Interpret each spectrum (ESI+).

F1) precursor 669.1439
111.0438 4 C6H7O2+
151.0385 16 C8H7O3+
273.0750 100 C15H13O5+
274.0783 9
283.0591 9 C16H11O5+
301.0697 54 C16H13O6+
317.0645 21 C16H13O7+
400.1378 5
428.1330 4
511.0844 5 C25H19O12+
Annotation: Tentative composition C32H29O16+. Confidence 0.74. Elutes at 4.2 min.
Ranked candidates for C16H14O8 [2M+H]+: Barceloneic acid B, COc1cc(O)c(Oc2cc(C)cc(O)c2C(=O)O)c(C(=O)O)c1, p=0.18 | COc1cc(O)cc(C(=O)O)c1Oc1cc(C)cc(O)c1C(=O)O, p=0.15 | not listed, p=0.67

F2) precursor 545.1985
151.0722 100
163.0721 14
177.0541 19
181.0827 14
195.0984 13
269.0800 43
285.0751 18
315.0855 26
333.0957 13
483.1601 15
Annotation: Tentative composition C28H33O11+. This scan alone may not settle the call. Some main peaks are unassigned, so the spectrum may be mixed. Elutes at 4.3 min.

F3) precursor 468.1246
100.0754 27 C5H10NO+
151.0386 35 C8H7O3+
173.0205 13 C8H6NaO3+
271.0959 12 C16H15O4+
273.0750 18 C15H13O5+
285.0746 13 C16H13O5+
303.0855 25 C16H15O6+
323.0517 42 C16H12NaO6+
341.0617 22 C16H14NaO7+
468.1252 100 precursor
Annotation: Tentative composition C22H23NNaO9+. Another ion of the same compound would help confirm this. Confidence 0.77. Elutes at 4.3 min.

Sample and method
Source: Alternaria
MS platform: Q Exactive
Time: 3 weeks
Method: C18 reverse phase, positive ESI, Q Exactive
Material: fungal culture extract
Extract: ethyl acetate
Dataset: Chemical and Genetic Fungal Diversity
